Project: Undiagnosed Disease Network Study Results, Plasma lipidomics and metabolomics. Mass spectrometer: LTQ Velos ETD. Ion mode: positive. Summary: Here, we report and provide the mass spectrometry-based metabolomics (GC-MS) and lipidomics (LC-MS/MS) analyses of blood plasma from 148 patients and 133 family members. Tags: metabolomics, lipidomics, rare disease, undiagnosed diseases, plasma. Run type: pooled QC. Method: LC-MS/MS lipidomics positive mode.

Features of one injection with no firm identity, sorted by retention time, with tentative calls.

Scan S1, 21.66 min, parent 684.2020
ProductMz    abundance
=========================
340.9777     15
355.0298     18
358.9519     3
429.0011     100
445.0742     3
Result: Likely siloxane background ion. A better scan would help confirm this. (p = 0.93)

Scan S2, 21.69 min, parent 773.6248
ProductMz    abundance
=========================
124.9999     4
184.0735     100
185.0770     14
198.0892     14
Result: Probably PC O-36:2, C44H86NO7P, as [M+H]+. What was isolated is the M+1 isotope of that ion. (p = 0.79)

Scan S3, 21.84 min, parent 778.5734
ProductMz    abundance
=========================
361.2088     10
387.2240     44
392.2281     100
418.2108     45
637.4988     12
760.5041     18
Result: The ion is C45H81NO7P+. A better scan would help confirm this.

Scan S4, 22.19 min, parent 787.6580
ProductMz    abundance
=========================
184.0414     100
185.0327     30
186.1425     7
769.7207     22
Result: Ion formula probably C45H90N2O6P+. What was isolated is the M+2 isotope of that ion.

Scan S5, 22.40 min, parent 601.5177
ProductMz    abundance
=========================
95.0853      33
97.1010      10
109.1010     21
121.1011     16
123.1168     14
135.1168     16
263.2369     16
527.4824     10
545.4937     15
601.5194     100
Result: Ion formula probably C39H69O4+. (p = 0.85).
Annotated peaks: m/z 601.5194 C39H69O4+ precursor; m/z 545.4937 C36H65O3+ (loss of C3H4O); m/z 527.4824 C36H63O2+ (loss of C3H6O2); m/z 263.2369 C18H31O+; m/z 135.1168 C10H15+; m/z 123.1168 C9H15+; m/z 121.1011 C9H13+; m/z 109.1010 C8H13+; m/z 97.1010 C7H13+; m/z 95.0853 C7H11+

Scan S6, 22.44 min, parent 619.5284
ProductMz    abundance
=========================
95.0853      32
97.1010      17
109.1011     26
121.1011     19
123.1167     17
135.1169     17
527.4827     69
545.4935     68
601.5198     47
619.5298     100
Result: C39H71O5+; most likely C39H70O5 as [M+H]+. No structure assigned. (p = 0.85).
Annotated peaks: m/z 619.5298 C39H71O5+ precursor; m/z 601.5198 C39H69O4+ (loss of H2O); m/z 545.4935 C36H65O3+ (loss of C3H6O2); m/z 527.4827 C36H63O2+ (loss of C3H8O3); m/z 135.1169 C10H15+; m/z 123.1167 C9H15+; m/z 121.1011 C9H13+; m/z 109.1011 C8H13+; m/z 97.1010 C7H13+; m/z 95.0853 C7H11+

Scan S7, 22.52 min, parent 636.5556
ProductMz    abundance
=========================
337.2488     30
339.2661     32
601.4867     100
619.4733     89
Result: Ion formula probably C39H74NO5+. A better scan would help confirm this. Some main peaks are unassigned, so the spectrum may be mixed.

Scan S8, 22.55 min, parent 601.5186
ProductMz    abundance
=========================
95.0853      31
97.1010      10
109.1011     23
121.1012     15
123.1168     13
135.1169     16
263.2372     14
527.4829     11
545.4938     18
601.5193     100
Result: C39H69O4+; most likely C39H70O5 as [M+H-H2O]+. No structure assigned. (p = 0.85).
Annotated peaks: m/z 601.5193 C39H69O4+ precursor; m/z 545.4938 C36H65O3+ (loss of C3H4O); m/z 527.4829 C36H63O2+ (loss of C3H6O2); m/z 263.2372 C18H31O+; m/z 135.1169 C10H15+; m/z 123.1168 C9H15+; m/z 121.1012 C9H13+; m/z 109.1011 C8H13+; m/z 97.1010 C7H13+; m/z 95.0853 C7H11+

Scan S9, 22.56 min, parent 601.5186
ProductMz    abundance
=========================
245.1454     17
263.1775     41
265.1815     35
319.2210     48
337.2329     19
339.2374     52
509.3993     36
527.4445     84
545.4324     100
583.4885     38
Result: Ion formula probably C39H69O4+. A better scan would help confirm this. Some main peaks are unassigned, so the spectrum may be mixed.

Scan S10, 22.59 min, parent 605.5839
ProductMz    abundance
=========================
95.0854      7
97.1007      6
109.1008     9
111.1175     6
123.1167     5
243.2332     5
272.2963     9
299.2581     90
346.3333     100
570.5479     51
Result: Losses from the precursor: H2O + NH3 to 570.5479. Fragments with one fitting formula: 123.1167 C9H15+, 109.1008 C8H13+, 97.1007 C7H13+, 95.0854 C7H11+. No formula scored well. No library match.

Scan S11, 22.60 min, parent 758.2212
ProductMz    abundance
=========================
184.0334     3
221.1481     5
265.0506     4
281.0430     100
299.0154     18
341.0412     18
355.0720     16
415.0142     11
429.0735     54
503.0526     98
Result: Likely siloxane background ion. A better scan would help confirm this. (p = 0.93)

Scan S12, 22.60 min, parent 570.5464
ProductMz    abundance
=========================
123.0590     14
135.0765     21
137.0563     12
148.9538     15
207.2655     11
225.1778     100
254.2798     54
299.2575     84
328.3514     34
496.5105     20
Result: Ion formula probably C35H72NO4+. A better scan would help confirm this.

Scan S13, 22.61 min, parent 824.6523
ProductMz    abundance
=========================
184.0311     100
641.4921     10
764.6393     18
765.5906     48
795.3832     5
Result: C48H91NO7P+; most likely C48H90NO7P as [M+H]+. No structure assigned. Class: Glycerophospholipids. A better scan would help confirm this. (p = 0.86).
Annotated peaks: m/z 641.4921 C37H70O6P+

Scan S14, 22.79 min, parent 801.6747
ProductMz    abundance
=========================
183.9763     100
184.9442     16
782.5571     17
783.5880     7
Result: Ion formula probably C46H92N2O6P+. What was isolated is the M+2 isotope of that ion.

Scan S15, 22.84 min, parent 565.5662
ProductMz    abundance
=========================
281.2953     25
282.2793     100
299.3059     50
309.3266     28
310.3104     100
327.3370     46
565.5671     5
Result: [M+H]+ of C36H72N2O2; probably N-[2-(hexadecanoylamino)ethyl]octadecanamide, CCCCCCCCCCCCCCCCCC(=O)NCCNC(=O)CCCCCCCCCCCCCCC or a near isomer. Class: Fatty Acyls. (p = 0.73).
Annotated peaks: m/z 565.5671 C36H73N2O2+ precursor; m/z 327.3370 C20H43N2O+; m/z 310.3104 C20H40NO+; m/z 309.3266 C20H41N2+; m/z 299.3059 C18H39N2O+; m/z 282.2793 C18H36NO+; m/z 281.2953 C18H37N2+
Chance of each structure for C36H72N2O2 [M+H]+: N-[2-(hexadecanoylamino)ethyl]octadecanamide, CCCCCCCCCCCCCCCCCC(=O)NCCNC(=O)CCCCCCCCCCCCCCC: 0.73; something else: 0.27

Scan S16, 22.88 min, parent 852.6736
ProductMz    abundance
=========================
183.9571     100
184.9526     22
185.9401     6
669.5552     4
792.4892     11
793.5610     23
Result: Ion formula probably C50H93NO7P+. What was isolated is the M+2 isotope of that ion.

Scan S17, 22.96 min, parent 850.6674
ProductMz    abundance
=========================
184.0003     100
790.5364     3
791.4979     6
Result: Probably PC 42:3, C50H94NO8P, as [M+H-H2O]+. A better scan would help confirm this. (p = 0.71).
Annotated peaks: m/z 184.0003 C3H7NO6P+

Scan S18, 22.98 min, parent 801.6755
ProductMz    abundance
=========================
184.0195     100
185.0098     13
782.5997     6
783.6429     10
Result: Ion formula probably C46H92N2O6P+. What was isolated is the M+2 isotope of that ion.

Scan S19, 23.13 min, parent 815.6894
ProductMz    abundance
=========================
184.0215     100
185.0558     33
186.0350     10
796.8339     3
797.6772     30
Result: Ion formula probably C47H94N2O6P+. What was isolated is the M+2 isotope of that ion.

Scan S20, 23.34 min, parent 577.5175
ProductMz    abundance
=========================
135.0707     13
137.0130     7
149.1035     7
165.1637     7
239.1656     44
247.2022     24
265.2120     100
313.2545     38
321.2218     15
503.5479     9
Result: Ion formula probably C37H69O4+. A better scan would help confirm this. Some main peaks are unassigned, so the spectrum may be mixed.

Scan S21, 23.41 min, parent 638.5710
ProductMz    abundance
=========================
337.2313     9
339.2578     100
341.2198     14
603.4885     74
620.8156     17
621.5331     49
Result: The ion is C39H76NO5+. A better scan would help confirm this.

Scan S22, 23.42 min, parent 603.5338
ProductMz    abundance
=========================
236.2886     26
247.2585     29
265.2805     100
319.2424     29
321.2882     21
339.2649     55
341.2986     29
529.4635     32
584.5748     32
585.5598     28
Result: The ion is C39H71O4+. A better scan would help confirm this. Some main peaks are unassigned, so the spectrum may be mixed.

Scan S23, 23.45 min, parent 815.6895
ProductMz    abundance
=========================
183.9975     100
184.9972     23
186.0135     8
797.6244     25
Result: Ion formula probably C47H94N2O6P+. What was isolated is the M+2 isotope of that ion.

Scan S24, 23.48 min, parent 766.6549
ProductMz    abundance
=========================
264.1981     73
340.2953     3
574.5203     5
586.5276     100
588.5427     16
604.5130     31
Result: The ion is C46H88NO7+. A better scan would help confirm this.

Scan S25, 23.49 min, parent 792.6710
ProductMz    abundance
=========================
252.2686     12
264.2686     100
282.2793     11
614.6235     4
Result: Probably HexCer 42:2;O2, C48H91NO8, as [M+H-H2O]+. (p = 0.82).
Annotated peaks: m/z 614.6235 C42H80NO+; m/z 282.2793 C18H36NO+; m/z 264.2686 C18H34N+; m/z 252.2686 C17H34N+

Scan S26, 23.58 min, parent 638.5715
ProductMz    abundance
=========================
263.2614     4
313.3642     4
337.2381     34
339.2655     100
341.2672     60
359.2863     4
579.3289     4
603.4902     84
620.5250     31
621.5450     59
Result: The ion is C39H76NO5+. A better scan would help confirm this.

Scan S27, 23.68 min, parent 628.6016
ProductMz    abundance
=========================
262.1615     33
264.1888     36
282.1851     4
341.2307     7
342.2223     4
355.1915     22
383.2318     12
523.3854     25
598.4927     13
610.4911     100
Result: The ion is C42H78NO2+. A better scan would help confirm this. Some main peaks are unassigned, so the spectrum may be mixed.

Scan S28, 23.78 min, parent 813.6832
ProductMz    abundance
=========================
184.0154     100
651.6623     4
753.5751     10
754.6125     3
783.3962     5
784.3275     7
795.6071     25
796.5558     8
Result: C47H94N2O6P+; most likely C47H93N2O6P as [M+H]+. No structure assigned. (p = 0.78).
Annotated peaks: m/z 184.0154 C7H7NO3P+

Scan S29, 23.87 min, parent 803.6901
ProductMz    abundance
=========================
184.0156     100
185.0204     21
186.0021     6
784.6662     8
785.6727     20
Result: Ion formula probably C46H94N2O6P+. What was isolated is the M+2 isotope of that ion. (p = 0.61)

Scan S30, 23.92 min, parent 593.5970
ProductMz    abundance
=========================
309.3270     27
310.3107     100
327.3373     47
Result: [M+H]+ of C38H76N2O2; probably CCCCCCCCCCCCCCCCCC(=O)NCCNC(=O)CCCCCCCCCCCCCCCCC or a near isomer. Class: Fatty Acyls. (p = 0.75).
Annotated peaks: m/z 327.3373 C20H43N2O+; m/z 310.3107 C20H40NO+; m/z 309.3270 C20H41N2+
Chance of each structure for C38H76N2O2 [M+H]+: CCCCCCCCCCCCCCCCCC(=O)NCCNC(=O)CCCCCCCCCCCCCCCCC: 0.75; something else: 0.25

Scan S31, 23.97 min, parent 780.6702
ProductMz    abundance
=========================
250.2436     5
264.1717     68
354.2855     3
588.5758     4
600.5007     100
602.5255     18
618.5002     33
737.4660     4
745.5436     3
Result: The ion is C47H90NO7+. A better scan would help confirm this.

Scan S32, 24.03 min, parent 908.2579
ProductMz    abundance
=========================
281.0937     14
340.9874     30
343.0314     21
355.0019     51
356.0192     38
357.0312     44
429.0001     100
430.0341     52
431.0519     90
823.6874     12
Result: Likely siloxane background ion. A better scan would help confirm this. (p = 0.93)

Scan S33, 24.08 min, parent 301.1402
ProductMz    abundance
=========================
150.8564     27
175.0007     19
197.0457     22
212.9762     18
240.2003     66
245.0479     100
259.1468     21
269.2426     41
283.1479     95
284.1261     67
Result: The ion is C16H22NaO4+. This ion alone may not settle the call.

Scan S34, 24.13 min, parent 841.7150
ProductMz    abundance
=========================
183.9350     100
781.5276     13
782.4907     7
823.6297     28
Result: Ion formula probably C49H98N2O6P+. A better scan would help confirm this. Some main peaks are unassigned, so the spectrum may be mixed.
